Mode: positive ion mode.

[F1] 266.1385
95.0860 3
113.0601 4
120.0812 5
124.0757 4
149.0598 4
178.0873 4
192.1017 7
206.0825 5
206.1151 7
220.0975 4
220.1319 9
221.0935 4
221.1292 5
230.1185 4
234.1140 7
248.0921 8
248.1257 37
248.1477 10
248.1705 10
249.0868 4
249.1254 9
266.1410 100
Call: Neutral losses: 2 H2O to 230.1185, C2H6O to 220.0975, C6H10O4 to 120.0812. Low-mass fragments fit 124.0757 C7H10NO+, 120.0812 C8H10N+, 113.0601 C6H9O2+, 95.0860 C7H11+. Formula: undetermined. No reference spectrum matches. Retention 3.3 min.

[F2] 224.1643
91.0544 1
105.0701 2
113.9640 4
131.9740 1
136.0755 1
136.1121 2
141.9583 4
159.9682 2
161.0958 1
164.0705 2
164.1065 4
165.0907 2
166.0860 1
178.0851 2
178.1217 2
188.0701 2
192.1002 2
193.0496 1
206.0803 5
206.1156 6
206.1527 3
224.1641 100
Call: Best ion formula, uncertain: C13H22NO2+. Retention 3.4 min.

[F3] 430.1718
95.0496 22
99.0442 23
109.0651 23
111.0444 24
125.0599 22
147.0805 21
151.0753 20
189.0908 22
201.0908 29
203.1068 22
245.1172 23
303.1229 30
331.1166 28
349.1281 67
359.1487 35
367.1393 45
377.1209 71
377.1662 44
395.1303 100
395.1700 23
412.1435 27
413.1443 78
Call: Reads as metal adduct ion. Retention 3.6 min.

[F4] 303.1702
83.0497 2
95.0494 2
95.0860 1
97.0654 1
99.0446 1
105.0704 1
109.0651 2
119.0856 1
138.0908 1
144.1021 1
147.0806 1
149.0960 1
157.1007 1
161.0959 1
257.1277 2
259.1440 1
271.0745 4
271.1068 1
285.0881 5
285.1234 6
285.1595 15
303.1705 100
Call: Best ion formula, uncertain: C17H23N2O3+. Retention 3.7 min.
Peak formulas, by exact mass: 83.0497 C5H7O+ | 95.0494 C6H7O+ | 95.0860 C7H11+ | 97.0654 C6H9O+ | 99.0446 C5H7O2+ | 105.0704 C8H9+ | 109.0651 C7H9O+ | 119.0856 C9H11+ | 138.0908 C8H12NO+ | 144.1021 C7H14NO2+ | 147.0806 C10H11O+ | 157.1007 C12H13+ | 257.1277 C15H17N2O2+ | 259.1440 C15H19N2O2+ | 285.1595 C17H21N2O2+ | 303.1705 C17H23N2O3+ (precursor)

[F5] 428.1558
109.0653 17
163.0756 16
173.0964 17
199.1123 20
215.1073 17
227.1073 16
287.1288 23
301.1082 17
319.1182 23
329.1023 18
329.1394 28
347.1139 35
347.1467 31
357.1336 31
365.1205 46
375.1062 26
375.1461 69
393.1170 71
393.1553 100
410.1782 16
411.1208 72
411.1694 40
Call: Ion C19H26NO10+, likely [M+NH4]+ of C19H22O10; structure open. Retention 3.8 min.

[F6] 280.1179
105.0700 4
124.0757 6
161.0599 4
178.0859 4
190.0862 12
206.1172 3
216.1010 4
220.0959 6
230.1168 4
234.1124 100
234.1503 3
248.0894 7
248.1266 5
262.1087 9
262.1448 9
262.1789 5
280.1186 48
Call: Ion C14H18NO5+, likely [M+H]+ of C14H17NO5; structure open. Retention 4.1 min.
Peak formulas, by exact mass: 105.0700 C8H9+ | 124.0757 C7H10NO+ | 190.0862 C11H12NO2+ | 234.1124 C13H16NO3+ | 280.1186 C14H18NO5+ (precursor)

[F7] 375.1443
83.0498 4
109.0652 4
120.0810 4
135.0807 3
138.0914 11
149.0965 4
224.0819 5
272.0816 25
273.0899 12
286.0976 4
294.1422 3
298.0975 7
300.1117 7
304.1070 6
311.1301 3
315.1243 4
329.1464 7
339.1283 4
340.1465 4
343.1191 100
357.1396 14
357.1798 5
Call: Neutral losses: CH4O to 343.1191. Low-mass fragments fit 138.0914 C8H12NO+. Formula: undetermined. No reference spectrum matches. Retention 4.4 min.

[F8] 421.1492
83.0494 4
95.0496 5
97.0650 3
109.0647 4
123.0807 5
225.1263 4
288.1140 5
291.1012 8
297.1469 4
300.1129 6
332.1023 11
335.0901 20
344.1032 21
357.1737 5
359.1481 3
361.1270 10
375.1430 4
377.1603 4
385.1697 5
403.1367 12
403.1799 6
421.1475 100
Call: Best ion formula, uncertain: C21H25O9+. Retention 4.6 min.

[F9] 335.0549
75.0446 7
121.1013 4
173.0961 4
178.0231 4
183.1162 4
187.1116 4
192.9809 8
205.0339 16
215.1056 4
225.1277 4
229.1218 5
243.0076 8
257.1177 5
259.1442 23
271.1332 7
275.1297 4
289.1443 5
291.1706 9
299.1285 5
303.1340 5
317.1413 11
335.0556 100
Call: Formula: undetermined. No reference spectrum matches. Retention 4.9 min.

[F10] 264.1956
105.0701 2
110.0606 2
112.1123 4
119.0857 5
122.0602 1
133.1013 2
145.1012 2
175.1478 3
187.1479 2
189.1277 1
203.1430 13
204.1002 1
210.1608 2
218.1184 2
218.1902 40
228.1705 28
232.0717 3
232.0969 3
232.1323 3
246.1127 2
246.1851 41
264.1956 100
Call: Ion C16H26NO2+, likely [M+H]+ of C16H25NO2; structure open. Retention 5.3 min.
Peak formulas, by exact mass: 105.0701 C8H9+ | 110.0606 C6H8NO+ | 112.1123 C7H14N+ | 119.0857 C9H11+ | 175.1478 C13H19+ | 203.1430 C14H19O+ | 218.1902 C15H24N+ | 246.1851 C16H24NO+ | 264.1956 C16H26NO2+ (precursor)

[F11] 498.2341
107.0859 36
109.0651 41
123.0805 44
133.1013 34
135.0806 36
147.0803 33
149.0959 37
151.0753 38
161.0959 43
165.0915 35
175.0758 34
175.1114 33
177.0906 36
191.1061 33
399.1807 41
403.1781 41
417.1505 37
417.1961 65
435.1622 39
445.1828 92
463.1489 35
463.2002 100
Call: Ion C24H36NO10+, likely [M+NH4]+ of C24H32O10; structure open. Retention 6.4 min.
Peak formulas, by exact mass: 107.0859 C8H11+ | 109.0651 C7H9O+ | 147.0803 C10H11O+ | 151.0753 C9H11O2+ | 165.0915 C10H13O2+ | 175.0758 C11H11O2+ | 175.1114 C12H15O+ | 177.0906 C11H13O2+ | 191.1061 C12H15O2+ | 399.1807 C23H27O6+

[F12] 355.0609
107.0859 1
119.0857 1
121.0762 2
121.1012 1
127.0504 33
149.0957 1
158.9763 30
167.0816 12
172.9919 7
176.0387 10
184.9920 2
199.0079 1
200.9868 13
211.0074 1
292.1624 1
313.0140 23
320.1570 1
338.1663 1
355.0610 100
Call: Ion C16H17Cl2N2O3+, likely [M+H]+ of C16H16Cl2N2O3; structure open. Retention 6.7 min.
Peak formulas, by exact mass: 121.0762 C7H9N2+ | 127.0504 C5H7N2O2+ | 158.9763 C7H5Cl2+ | 167.0816 C8H11N2O2+ | 172.9919 C8H7Cl2+ | 176.0387 C11H9Cl+• | 184.9920 C9H7Cl2+ | 200.9868 C9H7Cl2O+ | 211.0074 C11H9Cl2+ | 313.0140 C13H11Cl2N2O3+ | 355.0610 C16H17Cl2N2O3+ (precursor)

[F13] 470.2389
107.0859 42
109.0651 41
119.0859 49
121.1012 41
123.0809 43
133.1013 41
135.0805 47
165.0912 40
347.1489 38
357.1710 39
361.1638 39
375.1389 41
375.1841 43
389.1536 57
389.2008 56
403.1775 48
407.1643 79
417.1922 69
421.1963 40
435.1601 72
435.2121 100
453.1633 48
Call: Best ion formula, uncertain: C23H36NO9+. This ion alone may not settle the call. Retention 6.9 min.
Peak formulas, by exact mass: 107.0859 C8H11+ | 109.0651 C7H9O+ | 119.0859 C9H11+ | 165.0912 C10H13O2+ | 361.1638 C20H25O6+ | 417.1922 C23H29O7+

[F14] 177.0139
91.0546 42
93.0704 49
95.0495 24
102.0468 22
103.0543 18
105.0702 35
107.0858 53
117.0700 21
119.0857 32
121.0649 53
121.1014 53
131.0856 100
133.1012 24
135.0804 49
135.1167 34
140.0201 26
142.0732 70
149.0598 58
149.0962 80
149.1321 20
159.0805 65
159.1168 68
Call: Formula: undetermined. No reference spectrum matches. Retention 7.0 min.

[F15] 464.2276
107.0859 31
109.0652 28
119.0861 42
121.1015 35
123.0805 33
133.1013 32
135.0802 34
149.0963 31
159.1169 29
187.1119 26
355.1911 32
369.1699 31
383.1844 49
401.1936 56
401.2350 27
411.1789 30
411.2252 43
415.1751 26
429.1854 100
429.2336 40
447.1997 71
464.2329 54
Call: Low-mass fragments fit 119.0861 C9H11+, 109.0652 C7H9O+, 107.0859 C8H11+. Formula: undetermined. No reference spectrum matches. Retention 7.5 min.

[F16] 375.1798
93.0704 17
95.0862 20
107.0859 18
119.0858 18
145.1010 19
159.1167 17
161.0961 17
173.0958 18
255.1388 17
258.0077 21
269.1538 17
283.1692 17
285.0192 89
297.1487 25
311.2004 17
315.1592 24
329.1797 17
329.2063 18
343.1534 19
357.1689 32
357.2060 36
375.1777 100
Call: Neutral losses: H2O to 357.1689, CH4O to 343.1534, C2H4O2 to 315.1592. Low-mass fragments fit 119.0858 C9H11+, 107.0859 C8H11+, 93.0704 C7H9+. Formula: undetermined. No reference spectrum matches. Retention 8.3 min.

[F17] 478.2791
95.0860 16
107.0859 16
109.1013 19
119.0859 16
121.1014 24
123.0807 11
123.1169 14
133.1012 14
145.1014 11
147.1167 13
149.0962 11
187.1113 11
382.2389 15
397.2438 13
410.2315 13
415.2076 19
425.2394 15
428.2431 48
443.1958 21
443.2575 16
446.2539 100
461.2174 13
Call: Best ion formula, uncertain: C26H40NO7+. Retention 8.4 min.
Peak formulas, by exact mass: 95.0860 C7H11+ | 107.0859 C8H11+ | 109.1013 C8H13+ | 119.0859 C9H11+ | 123.1169 C9H15+ | 147.1167 C11H15+ | 187.1113 C13H15O+ | 382.2389 C24H32NO3+ | 428.2431 C25H34NO5+ | 446.2539 C25H36NO6+

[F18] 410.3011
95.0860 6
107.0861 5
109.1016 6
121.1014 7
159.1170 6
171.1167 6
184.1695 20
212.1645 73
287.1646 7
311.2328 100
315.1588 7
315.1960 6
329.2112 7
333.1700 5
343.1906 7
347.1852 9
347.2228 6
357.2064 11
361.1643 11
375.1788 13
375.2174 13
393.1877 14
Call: Best ion formula, uncertain: C22H40N3O4+. Retention 8.8 min.
Peak formulas, by exact mass: 95.0860 C7H11+ | 107.0861 C8H11+ | 109.1016 C8H13+ | 171.1167 C13H15+ | 184.1695 C11H22NO+ | 212.1645 C12H22NO2+ | 311.2328 C17H31N2O3+

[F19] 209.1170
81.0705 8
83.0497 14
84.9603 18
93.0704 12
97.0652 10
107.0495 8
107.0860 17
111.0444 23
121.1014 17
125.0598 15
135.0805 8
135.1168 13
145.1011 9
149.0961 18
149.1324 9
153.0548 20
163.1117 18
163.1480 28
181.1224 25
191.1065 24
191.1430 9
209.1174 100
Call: The ion is C12H17O3+. Retention 9.0 min.
Peak formulas, by exact mass: 81.0705 C6H9+ | 83.0497 C5H7O+ | 93.0704 C7H9+ | 97.0652 C6H9O+ | 107.0495 C7H7O+ | 107.0860 C8H11+ | 111.0444 C6H7O2+ | 125.0598 C7H9O2+ | 135.1168 C10H15+ | 153.0548 C8H9O3+ | 163.1117 C11H15O+ | 181.1224 C11H17O2+ | 191.1065 C12H15O2+ | 209.1174 C12H17O3+ (precursor)

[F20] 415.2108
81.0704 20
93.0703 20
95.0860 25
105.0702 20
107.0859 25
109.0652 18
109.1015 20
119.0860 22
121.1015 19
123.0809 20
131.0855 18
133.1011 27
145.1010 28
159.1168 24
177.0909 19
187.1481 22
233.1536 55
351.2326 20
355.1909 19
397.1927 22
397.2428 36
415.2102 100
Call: Best ion formula, uncertain: C24H31O6+. Retention 9.3 min.
Peak formulas, by exact mass: 81.0704 C6H9+ | 93.0703 C7H9+ | 95.0860 C7H11+ | 105.0702 C8H9+ | 107.0859 C8H11+ | 109.0652 C7H9O+ | 109.1015 C8H13+ | 119.0860 C9H11+ | 131.0855 C10H11+ | 177.0909 C11H13O2+ | 187.1481 C14H19+ | 233.1536 C15H21O2+ | 355.1909 C22H27O4+ | 415.2102 C24H31O6+ (precursor)

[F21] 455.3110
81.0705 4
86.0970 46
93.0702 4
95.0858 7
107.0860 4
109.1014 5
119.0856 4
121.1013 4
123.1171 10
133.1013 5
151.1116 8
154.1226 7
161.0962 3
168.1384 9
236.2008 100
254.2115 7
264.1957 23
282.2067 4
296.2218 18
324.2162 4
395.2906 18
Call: Ion C24H43N2O6+, likely [M+H]+ of C24H42N2O6; structure open. Retention 9.3 min.
Peak formulas, by exact mass: 81.0705 C6H9+ | 86.0970 C5H12N+ | 95.0858 C7H11+ | 107.0860 C8H11+ | 109.1014 C8H13+ | 123.1171 C9H15+ | 151.1116 C10H15O+ | 154.1226 C9H16NO+ | 168.1384 C10H18NO+ | 236.2008 C15H26NO+ | 254.2115 C15H28NO2+ | 264.1957 C16H26NO2+ | 296.2218 C17H30NO3+ | 324.2162 C18H30NO4+ | 395.2906 C22H39N2O4+

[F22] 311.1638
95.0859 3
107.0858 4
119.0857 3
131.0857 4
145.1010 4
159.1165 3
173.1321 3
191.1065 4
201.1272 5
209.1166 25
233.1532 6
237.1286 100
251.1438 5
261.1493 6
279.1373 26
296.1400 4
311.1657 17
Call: The ion is C20H23O3+. Retention 9.5 min.

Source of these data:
Source given for the study: environmental samples
MS platform: Q Exactive
Preparation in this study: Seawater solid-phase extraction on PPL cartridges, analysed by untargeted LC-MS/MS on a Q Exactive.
Extract: PPL solid-phase extraction
Material: coastal sea water DOM
Title: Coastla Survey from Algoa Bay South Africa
